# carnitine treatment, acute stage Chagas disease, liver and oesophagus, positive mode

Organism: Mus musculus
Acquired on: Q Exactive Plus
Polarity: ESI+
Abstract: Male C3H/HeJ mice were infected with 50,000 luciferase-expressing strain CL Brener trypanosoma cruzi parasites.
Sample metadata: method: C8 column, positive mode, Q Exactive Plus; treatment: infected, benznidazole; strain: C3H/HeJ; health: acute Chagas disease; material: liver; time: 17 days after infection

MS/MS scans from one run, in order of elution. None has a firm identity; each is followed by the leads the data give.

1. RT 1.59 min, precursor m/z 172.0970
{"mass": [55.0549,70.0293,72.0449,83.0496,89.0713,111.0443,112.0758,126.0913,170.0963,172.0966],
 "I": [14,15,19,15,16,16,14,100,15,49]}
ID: C8H14NO3+; most likely C8H13NO3 as [M+H]+. No structure assigned. Confidence 0.76.
Peaks: 55.0549 C4H7+ (loss of C4H7NO3); 70.0293 C3H4NO+ (loss of C5H10O2); 72.0449 C3H6NO+ (loss of C5H8O2); 83.0496 C5H7O+ (loss of C3H7NO2); 111.0443 C6H7O2+ (loss of C2H7NO); 112.0758 C6H10NO+ (loss of C2H4O2); 126.0913 C7H12NO+ (loss of CH2O2); 172.0966 C8H14NO3+ (precursor)

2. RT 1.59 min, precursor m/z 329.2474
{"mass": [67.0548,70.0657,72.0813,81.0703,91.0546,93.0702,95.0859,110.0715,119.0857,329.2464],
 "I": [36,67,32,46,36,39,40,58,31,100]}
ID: By mass alone: 119.0857 C9H11+, 95.0859 C7H11+, 93.0702 C7H9+, 91.0546 C7H7+, 81.0703 C6H9+, 72.0813 C4H10N+, 70.0657 C4H8N+, 67.0548 C5H7+. Possible markers: 91.0546 (benzyl or tropylium), 70.0657 (proline immonium). No confident formula. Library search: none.

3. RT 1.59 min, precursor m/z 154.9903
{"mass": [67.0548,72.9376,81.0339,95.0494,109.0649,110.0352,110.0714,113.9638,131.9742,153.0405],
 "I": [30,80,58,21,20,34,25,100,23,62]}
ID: Reads as iron adduct ion (FeC4H7N2O+). Confidence 0.94.

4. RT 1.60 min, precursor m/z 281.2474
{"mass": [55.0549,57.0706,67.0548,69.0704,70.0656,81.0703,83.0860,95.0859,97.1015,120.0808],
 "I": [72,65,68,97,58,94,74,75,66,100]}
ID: By mass alone: 97.1015 C7H13+, 95.0859 C7H11+, 83.0860 C6H11+, 81.0703 C6H9+, 70.0656 C4H8N+, 69.0704 C5H9+, 67.0548 C5H7+, 57.0706 C4H9+, 55.0549 C4H7+. Possible markers: 70.0656 (proline immonium). No confident formula. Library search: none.

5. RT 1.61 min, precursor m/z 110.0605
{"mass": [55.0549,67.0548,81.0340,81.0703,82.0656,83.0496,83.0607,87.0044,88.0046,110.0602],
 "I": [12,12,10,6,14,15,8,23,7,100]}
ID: C6H8NO+; most likely C6H7NO as [M+H]+. No structure assigned. This scan alone may not settle the call. Confidence 0.84.
Peaks: 55.0549 C4H7+ (loss of C2HNO); 67.0548 C5H7+ (loss of HNCO); 81.0340 C5H5O+ (loss of CH3N); 82.0656 C5H8N+ (loss of CO); 83.0496 C5H7O+ (loss of HCN); 110.0602 C6H8NO+ (precursor)
Structure candidates for C6H7NO [M+H]+, most likely first: 2-aminophenol, Nc1ccccc1O 5%; 2-methyl-4-oxopent-2-enenitrile, CC(=O)C=C(C)C#N 4%; 3-oxocyclopentanecarbonitrile, N#CC1CCC(=O)C1 3%; other 88%

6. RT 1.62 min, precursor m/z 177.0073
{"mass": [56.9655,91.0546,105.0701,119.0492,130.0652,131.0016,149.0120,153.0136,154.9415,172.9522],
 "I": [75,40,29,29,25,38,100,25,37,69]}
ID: Reads as iron adduct ion (FeC2H9N4O2+). Confidence 0.94.

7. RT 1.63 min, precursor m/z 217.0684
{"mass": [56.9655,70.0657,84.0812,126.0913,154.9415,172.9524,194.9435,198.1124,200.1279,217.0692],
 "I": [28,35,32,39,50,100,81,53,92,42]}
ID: By mass alone: 70.0657 C4H8N+. Possible markers: 70.0657 (proline immonium). No confident formula. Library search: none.

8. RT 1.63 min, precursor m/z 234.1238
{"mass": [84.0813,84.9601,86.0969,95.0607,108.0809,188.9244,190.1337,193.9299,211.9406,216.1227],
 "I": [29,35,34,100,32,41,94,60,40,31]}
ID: Tentative composition C12H16N3O2+. This spectrum alone may not be enough to confirm it. Confidence 0.69.
Peaks: 84.0813 C5H10N+ (loss of C7H6N2O2); 86.0969 C5H12N+ (loss of C7H4N2O2); 95.0607 C5H7N2+ (loss of C7H9NO2); 108.0809 C7H10N+ (loss of C5H6N2O2); 190.1337 C11H16N3+ (loss of CO2)

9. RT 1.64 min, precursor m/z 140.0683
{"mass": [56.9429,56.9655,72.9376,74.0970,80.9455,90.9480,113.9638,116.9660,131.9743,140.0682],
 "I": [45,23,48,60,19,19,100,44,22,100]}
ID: Likely inorganic or metal-containing ion. This scan alone may not settle the call. Confidence 0.78.

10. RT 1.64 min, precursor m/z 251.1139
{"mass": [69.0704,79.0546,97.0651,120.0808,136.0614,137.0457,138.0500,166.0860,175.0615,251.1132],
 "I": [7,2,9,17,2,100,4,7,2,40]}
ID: Tentative composition C11H15N4O3+. This scan alone may not settle the call. Confidence 0.68.
Peaks: 69.0704 C5H9+ (loss of C6H6N4O3); 97.0651 C6H9O+ (loss of C5H6N4O2); 120.0808 C8H10N+ (loss of C3H5N3O3); 137.0457 C5H5N4O+ (loss of C6H10O2); 166.0860 C9H12NO2+ (loss of C2H3N3O); 251.1132 C11H15N4O3+ (precursor)

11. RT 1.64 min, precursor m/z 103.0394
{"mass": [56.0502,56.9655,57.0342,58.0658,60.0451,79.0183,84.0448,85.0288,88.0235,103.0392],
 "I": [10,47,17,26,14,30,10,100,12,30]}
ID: C4H7O3+; most likely C4H6O3 as [M+H]+. No structure assigned.

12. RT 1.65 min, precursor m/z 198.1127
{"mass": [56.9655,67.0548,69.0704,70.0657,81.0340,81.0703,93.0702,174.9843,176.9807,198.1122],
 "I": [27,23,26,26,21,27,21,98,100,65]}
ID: Ion formula C10H16NO3+; adduct and structure open. Confidence 0.92.
Peaks: 67.0548 C5H7+ (loss of C5H9NO3); 69.0704 C5H9+ (loss of C5H7NO3); 70.0657 C4H8N+ (loss of C6H8O3); 81.0340 C5H5O+ (loss of C5H11NO2); 81.0703 C6H9+ (loss of C4H7NO3); 93.0702 C7H9+ (loss of C3H7NO3); 198.1122 C10H16NO3+ (precursor)
Structure candidates for C10H12O3 [M+NH4]+, most likely first: Coniferyl alcohol, COc1cc(C=CCO)ccc1O 11%; other 89%

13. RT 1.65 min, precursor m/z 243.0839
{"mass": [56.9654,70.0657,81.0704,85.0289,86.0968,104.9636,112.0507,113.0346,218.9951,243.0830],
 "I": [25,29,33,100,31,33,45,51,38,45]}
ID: By mass alone: 113.0346 C4H5N2O2+, 85.0289 C4H5O2+, 81.0704 C6H9+. No confident formula. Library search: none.

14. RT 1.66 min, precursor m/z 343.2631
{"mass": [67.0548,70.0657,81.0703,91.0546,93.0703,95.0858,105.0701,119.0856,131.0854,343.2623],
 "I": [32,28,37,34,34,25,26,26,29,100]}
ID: By mass alone: 131.0854 C10H11+, 119.0856 C9H11+, 105.0701 C8H9+, 95.0858 C7H11+, 93.0703 C7H9+, 91.0546 C7H7+, 81.0703 C6H9+, 70.0657 C4H8N+, 67.0548 C5H7+. Possible markers: 91.0546 (benzyl or tropylium), 70.0657 (proline immonium). No confident formula. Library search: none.

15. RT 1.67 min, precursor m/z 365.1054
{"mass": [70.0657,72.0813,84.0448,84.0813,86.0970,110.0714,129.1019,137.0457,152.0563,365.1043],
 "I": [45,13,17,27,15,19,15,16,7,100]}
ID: By mass alone: 110.0714 C5H8N3+, 86.0970 C5H12N+, 84.0813 C5H10N+, 84.0448 C4H6NO+, 72.0813 C4H10N+, 70.0657 C4H8N+. Possible markers: 110.0714 (histidine immonium), 86.0970 (leucine or isoleucine immonium), 84.0813 (lysine or pipecolate immonium). No confident formula. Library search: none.
